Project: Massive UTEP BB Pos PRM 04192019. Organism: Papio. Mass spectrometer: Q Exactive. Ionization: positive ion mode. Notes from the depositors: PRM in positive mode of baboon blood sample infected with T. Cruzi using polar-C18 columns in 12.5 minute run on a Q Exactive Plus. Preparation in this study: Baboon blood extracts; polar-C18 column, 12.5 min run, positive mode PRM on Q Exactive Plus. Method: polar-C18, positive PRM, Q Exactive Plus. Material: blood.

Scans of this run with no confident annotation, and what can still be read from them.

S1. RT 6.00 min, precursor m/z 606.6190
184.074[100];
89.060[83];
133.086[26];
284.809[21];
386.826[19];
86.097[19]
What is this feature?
Fragments with one fitting formula: 89.060 C4H9O2+, 86.097 C5H12N+.

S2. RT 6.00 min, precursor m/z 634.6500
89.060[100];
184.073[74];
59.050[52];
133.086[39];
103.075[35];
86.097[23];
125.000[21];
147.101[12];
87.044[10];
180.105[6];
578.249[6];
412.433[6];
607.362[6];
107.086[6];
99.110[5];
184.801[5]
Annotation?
Fragments with one fitting formula: 89.060 C4H9O2+, 87.044 C4H7O2+, 86.097 C5H12N+, 59.050 C3H7O+.

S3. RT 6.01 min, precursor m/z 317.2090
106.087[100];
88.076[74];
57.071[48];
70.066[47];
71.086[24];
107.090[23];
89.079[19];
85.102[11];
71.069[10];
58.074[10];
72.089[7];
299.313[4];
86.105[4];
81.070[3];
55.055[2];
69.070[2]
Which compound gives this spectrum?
Fragments with one fitting formula: 106.087 C4H12NO2+, 88.076 C4H10NO+, 85.102 C6H13+, 71.086 C5H11+, 70.066 C4H8N+, 57.071 C4H9+.

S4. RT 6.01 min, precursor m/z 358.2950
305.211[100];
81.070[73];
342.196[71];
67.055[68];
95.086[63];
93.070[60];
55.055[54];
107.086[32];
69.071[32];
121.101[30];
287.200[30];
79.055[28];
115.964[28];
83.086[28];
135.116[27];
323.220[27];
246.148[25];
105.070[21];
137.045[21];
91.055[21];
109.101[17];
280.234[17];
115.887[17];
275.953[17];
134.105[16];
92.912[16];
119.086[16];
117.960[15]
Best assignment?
Tentative composition C20H40NO4+. This scan alone may not settle the call.
Peak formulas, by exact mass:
55.055: C4H7+
67.055: C5H7+
69.071: C5H9+
79.055: C6H7+
81.070: C6H9+
83.086: C6H11+
91.055: C7H7+
93.070: C7H9+
95.086: C7H11+
105.070: C8H9+
107.086: C8H11+
109.101: C8H13+
119.086: C9H11+
121.101: C9H13+
135.116: C10H15+

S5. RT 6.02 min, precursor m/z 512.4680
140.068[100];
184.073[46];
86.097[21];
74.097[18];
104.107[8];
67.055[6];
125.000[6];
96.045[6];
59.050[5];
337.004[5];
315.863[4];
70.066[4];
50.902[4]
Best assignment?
Fragments with one fitting formula: 104.107 C5H14NO+, 86.097 C5H12N+, 74.097 C4H12N+, 67.055 C5H7+.

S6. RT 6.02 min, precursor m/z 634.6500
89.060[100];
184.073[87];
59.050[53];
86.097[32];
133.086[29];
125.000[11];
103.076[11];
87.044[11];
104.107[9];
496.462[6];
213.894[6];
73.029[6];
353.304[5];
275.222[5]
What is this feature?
Fragments with one fitting formula: 104.107 C5H14NO+, 89.060 C4H9O2+, 87.044 C4H7O2+, 86.097 C5H12N+, 73.029 C3H5O2+, 59.050 C3H7O+.

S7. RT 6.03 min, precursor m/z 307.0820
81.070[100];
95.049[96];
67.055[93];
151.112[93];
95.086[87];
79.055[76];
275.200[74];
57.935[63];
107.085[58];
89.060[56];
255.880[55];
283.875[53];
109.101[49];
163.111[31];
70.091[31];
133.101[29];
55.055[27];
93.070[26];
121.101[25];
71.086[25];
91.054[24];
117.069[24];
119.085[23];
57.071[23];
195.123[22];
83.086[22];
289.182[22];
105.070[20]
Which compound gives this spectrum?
Formula candidates: C15H15O7+ 0.30. Fragments with one fitting formula: 109.101 C8H13+, 105.070 C8H9+, 95.086 C7H11+, 93.070 C7H9+, 91.054 C7H7+, 89.060 C4H9O2+, 83.086 C6H11+, 81.070 C6H9+, 79.055 C6H7+, 71.086 C5H11+, 67.055 C5H7+, 57.071 C4H9+, 55.055 C4H7+.

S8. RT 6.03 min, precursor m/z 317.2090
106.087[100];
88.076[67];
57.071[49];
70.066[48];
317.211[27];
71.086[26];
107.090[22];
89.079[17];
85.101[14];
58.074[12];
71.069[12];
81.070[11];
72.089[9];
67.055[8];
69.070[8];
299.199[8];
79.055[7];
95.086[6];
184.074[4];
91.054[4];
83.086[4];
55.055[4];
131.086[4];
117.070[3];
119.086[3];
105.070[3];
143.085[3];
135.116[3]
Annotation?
Formula candidates: C15H29N2O5+ 0.38. Fragments with one fitting formula: 106.087 C4H12NO2+, 95.086 C7H11+, 88.076 C4H10NO+, 85.101 C6H13+, 81.070 C6H9+, 79.055 C6H7+, 71.086 C5H11+, 70.066 C4H8N+, 69.070 C5H9+, 67.055 C5H7+, 57.071 C4H9+.

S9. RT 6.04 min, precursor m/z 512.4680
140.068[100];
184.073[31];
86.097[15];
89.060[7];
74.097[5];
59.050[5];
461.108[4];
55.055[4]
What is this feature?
Fragments with one fitting formula: 89.060 C4H9O2+, 86.097 C5H12N+.

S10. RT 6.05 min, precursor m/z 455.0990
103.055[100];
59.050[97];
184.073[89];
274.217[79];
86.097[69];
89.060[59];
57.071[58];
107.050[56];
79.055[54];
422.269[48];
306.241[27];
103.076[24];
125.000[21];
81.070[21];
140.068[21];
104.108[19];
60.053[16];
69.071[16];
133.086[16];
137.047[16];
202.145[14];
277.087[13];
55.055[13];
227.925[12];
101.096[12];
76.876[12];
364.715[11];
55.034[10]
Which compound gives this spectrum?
Fragments with one fitting formula: 104.108 C5H14NO+, 103.055 C8H7+, 89.060 C4H9O2+, 86.097 C5H12N+, 81.070 C6H9+, 79.055 C6H7+, 69.071 C5H9+, 59.050 C3H7O+, 57.071 C4H9+, 55.055 C4H7+.

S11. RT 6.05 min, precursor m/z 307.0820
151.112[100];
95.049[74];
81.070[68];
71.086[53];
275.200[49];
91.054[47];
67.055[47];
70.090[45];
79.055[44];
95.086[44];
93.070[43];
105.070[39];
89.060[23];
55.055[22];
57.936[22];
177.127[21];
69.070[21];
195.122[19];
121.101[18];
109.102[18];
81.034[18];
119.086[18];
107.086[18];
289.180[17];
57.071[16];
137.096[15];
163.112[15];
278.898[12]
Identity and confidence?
Formula candidates: C15H15O7+ 0.50. Assuming C15H15O7+: assigned ions: 119.086 C9H11+, 107.086 C8H11+, 105.070 C8H9+, 95.086 C7H11+, 95.049 C6H7O+, 93.070 C7H9+, 91.054 C7H7+, 89.060 C4H9O2+, 81.070 C6H9+, 81.034 C5H5O+, 79.055 C6H7+, 69.070 C5H9+, 67.055 C5H7+, 57.071 C4H9+, 55.055 C4H7+.

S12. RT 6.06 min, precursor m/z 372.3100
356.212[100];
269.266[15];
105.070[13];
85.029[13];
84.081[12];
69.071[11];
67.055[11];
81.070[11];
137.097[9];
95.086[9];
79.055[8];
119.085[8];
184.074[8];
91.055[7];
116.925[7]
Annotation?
Ion formula C21H42NO4+; adduct and structure open. This scan alone may not settle the call.

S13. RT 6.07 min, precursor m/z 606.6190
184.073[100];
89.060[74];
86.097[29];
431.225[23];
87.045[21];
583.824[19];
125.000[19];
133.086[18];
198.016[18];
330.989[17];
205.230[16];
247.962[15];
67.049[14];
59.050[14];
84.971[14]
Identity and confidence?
Fragments with one fitting formula: 89.060 C4H9O2+, 87.045 C4H7O2+, 86.097 C5H12N+, 59.050 C3H7O+.

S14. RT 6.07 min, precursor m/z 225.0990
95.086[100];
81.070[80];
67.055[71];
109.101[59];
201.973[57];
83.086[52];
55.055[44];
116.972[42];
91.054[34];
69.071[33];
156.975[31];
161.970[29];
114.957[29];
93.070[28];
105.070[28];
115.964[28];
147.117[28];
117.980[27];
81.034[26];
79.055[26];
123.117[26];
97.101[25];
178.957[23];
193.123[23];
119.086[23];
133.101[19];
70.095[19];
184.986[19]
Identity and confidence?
Likely inorganic or metal-containing ion. This scan alone may not settle the call.

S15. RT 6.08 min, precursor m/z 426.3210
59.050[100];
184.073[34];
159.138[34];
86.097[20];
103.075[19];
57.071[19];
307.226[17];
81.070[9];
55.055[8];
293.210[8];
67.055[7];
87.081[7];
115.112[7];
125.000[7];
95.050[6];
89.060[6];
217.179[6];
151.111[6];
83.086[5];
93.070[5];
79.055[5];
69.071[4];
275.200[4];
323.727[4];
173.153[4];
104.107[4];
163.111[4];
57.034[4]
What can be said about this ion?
Fragments with one fitting formula: 89.060 C4H9O2+, 86.097 C5H12N+, 81.070 C6H9+, 67.055 C5H7+, 59.050 C3H7O+, 57.071 C4H9+, 55.055 C4H7+.
